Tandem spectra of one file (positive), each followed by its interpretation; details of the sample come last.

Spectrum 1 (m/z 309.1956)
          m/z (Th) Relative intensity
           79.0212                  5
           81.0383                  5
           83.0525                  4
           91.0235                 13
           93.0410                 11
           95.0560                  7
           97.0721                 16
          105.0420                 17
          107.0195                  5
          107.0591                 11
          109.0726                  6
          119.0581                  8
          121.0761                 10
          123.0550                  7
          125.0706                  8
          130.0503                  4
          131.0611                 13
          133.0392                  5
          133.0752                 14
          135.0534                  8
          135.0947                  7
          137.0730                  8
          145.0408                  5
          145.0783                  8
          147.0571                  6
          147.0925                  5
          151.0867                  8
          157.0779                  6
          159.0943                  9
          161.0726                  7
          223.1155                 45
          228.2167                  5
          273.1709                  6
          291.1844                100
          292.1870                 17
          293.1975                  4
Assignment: Neutral losses: H2O to 291.1844. Small ions: 151.0867 C8H11N2O+, 125.0706 C6H9N2O+, 123.0550 C6H7N2O+, 121.0761 C7H9N2+. Elutes at 73 s.

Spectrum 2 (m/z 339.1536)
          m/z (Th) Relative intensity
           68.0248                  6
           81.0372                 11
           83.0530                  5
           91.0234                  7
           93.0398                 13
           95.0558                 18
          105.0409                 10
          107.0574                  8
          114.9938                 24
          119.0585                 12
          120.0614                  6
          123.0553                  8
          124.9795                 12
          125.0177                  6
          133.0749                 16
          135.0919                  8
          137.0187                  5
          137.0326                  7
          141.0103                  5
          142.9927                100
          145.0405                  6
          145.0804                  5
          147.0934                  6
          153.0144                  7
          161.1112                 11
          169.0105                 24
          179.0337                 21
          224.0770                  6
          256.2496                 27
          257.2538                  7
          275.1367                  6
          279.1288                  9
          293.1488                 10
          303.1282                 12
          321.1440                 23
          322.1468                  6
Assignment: Small ions: 135.0919 C8H11N2+, 123.0553 C6H7N2O+. Elutes at 68 s.

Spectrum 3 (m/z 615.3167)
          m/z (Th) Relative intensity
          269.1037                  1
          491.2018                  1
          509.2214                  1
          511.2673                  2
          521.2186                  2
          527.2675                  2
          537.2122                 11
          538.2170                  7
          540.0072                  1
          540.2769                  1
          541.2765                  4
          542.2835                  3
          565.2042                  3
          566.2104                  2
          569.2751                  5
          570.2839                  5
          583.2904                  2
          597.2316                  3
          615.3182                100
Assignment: Neutral losses: CH4O to 583.2904, C2H6O to 569.2751. Elutes at 70 s.

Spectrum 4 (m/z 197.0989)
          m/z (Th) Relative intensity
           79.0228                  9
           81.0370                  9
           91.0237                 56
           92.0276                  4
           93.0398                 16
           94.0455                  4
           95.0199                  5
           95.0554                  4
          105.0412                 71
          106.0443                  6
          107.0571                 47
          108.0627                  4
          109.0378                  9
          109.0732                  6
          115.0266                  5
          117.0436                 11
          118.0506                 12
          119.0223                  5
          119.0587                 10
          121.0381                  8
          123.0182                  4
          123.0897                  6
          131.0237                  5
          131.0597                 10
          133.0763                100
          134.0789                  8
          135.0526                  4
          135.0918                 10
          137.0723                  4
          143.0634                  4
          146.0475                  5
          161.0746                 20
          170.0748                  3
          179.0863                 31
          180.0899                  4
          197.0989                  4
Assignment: Small ions: 135.0918 C8H11N2+. Elutes at 20 s.

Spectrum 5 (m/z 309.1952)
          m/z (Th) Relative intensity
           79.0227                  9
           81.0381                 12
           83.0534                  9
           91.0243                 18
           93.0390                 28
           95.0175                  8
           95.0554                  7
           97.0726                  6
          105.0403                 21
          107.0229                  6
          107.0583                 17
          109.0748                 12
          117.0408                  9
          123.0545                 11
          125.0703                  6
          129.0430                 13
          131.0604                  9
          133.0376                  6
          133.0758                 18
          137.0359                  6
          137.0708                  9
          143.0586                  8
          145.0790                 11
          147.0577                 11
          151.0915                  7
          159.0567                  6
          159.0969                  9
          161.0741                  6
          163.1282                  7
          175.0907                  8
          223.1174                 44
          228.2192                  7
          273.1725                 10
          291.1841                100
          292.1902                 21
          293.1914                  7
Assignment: Neutral losses: H2O to 291.1841. Small ions: 137.0708 C7H9N2O+, 133.0758 C8H9N2+, 131.0604 C8H7N2+. Elutes at 78 s.

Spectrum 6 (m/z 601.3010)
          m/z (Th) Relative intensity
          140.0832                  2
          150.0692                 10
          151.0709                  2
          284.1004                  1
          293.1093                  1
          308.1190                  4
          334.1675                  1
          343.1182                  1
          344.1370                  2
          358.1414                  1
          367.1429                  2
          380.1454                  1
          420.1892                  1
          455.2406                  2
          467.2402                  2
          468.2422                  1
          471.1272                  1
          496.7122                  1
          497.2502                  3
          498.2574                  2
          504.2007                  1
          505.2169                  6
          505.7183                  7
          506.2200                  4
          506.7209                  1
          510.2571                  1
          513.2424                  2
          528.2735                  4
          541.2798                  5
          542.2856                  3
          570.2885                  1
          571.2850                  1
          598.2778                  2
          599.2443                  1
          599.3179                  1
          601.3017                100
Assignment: Neutral losses: C2H4O2 to 541.2798, C6H10O4 to 455.2406. Elutes at 32 s.

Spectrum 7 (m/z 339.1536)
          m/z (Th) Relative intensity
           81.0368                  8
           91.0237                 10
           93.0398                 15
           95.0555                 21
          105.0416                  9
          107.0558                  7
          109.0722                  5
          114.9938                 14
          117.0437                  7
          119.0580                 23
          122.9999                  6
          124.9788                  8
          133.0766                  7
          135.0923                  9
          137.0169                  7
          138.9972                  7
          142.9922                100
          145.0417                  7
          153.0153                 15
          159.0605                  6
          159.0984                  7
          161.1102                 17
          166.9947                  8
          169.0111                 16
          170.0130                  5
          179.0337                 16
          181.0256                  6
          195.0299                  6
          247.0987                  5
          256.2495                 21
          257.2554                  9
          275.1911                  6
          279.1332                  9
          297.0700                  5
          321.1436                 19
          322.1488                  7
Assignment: Neutral losses: H2O to 321.1436. Small ions: 135.0923 C8H11N2+, 133.0766 C8H9N2+. Elutes at 69 s.

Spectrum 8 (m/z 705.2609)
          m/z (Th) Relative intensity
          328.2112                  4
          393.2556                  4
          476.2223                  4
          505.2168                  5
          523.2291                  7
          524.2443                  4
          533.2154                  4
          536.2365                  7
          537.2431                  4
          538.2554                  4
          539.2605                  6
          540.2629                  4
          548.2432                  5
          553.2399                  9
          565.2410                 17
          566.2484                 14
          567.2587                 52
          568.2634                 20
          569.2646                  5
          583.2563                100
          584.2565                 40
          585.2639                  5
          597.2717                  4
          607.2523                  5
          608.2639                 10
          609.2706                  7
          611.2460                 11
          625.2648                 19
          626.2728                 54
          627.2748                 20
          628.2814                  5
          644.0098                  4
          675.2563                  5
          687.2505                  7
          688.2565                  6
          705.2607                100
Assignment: Formula candidates: C36H41N4O9S+, score 0.13. Elutes at 89 s.

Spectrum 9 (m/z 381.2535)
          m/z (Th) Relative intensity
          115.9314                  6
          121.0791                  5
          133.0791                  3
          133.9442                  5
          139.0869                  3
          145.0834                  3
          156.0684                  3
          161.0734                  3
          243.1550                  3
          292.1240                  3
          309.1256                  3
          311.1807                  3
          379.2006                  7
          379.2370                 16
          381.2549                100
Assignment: Ion formula probably C24H33N2O2+. A better scan would help confirm this. Elutes at 50 s.

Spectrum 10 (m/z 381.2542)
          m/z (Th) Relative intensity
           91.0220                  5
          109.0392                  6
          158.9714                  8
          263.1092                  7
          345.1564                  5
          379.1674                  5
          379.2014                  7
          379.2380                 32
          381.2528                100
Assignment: Ion formula probably C24H33N2O2+. Elutes at 51 s.

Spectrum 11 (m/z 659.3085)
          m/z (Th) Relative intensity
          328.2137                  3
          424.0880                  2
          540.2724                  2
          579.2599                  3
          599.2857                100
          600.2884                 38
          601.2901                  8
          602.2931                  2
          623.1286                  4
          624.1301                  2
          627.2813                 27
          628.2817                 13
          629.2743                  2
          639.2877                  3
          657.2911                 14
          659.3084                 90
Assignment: Neutral losses: CH4O to 627.2813, C2H4O2 to 599.2857. C36H43N4O8+; most likely C36H42N4O8 as [M+H]+. No structure assigned. A better scan would help confirm this. (p = 0.71). Elutes at 91 s.

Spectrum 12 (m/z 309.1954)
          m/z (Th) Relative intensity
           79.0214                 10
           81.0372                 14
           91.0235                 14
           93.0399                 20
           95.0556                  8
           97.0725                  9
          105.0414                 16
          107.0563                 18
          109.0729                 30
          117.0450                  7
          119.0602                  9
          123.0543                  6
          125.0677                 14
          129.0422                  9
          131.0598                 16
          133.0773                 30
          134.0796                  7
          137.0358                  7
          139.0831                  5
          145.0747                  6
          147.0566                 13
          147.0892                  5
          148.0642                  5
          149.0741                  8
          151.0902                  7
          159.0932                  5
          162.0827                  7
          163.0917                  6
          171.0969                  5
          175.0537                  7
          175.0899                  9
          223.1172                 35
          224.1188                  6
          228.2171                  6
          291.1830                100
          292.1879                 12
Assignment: Small ions: 131.0598 C8H7N2+, 119.0602 C7H7N2+, 117.0450 C7H5N2+. Elutes at 77 s.

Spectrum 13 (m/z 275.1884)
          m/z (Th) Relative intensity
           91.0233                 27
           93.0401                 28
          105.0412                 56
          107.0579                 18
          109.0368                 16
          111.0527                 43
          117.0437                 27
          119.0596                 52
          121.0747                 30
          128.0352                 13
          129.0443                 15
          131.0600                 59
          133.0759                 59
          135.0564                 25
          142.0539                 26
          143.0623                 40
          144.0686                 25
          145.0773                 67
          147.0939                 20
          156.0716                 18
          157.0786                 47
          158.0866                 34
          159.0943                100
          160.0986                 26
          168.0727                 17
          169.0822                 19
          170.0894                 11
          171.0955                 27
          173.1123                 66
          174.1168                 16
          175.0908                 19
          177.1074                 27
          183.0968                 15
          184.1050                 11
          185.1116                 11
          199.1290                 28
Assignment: Small ions: 133.0759 C8H9N2+. Elutes at 46 s.

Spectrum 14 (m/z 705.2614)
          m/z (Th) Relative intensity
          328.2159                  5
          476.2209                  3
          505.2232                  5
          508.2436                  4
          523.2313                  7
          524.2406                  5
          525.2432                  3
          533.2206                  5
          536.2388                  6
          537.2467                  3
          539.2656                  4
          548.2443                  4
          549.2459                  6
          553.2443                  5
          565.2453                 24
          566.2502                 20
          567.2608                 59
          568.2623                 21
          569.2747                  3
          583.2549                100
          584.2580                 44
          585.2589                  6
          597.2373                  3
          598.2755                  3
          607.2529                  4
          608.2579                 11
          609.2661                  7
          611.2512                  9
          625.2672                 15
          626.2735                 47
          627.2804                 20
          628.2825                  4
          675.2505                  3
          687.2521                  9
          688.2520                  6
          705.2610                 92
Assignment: Formula candidates: C35H40F3N2O10+, score 0.83. Top candidate: [M+H]+ of C35H39F3N2O10. If C35H40F3N2O10+: peaks explained: 687.2521 C35H38F3N2O9+, 609.2661 C32H40F3O8+, 583.2549 C32H39O10+, 566.2502 C33H35F3NO4+. Elutes at 88 s.

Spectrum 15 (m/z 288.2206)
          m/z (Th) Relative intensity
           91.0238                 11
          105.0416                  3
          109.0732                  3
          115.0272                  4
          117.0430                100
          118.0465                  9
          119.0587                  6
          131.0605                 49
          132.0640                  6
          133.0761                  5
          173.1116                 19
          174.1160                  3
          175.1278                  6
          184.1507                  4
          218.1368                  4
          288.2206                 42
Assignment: No confident match or formula. Elutes at 90 s.

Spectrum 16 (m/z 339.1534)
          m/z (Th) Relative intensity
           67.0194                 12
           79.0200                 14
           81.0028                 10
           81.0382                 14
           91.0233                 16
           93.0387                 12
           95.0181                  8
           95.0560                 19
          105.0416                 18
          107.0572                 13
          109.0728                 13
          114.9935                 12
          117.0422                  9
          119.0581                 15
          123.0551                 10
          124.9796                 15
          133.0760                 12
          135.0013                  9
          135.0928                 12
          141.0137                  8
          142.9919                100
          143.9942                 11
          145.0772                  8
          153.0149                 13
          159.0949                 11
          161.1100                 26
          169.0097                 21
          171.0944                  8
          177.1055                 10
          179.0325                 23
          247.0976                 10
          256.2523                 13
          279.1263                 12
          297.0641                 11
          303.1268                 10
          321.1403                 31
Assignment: Small ions: 133.0760 C8H9N2+, 123.0551 C6H7N2O+. Elutes at 66 s.

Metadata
Organism or sample type: Lyngbya semiplena
Instrument: impact HD
Study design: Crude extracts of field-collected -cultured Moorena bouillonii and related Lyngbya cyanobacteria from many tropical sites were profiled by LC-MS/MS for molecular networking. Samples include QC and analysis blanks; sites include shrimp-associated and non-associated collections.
Sample: material: cyanobacterial biomass; setting: Panama; extract: dichloromethane-methanol (2:1)
Project: Moorena bouillonii extracts
MassIVE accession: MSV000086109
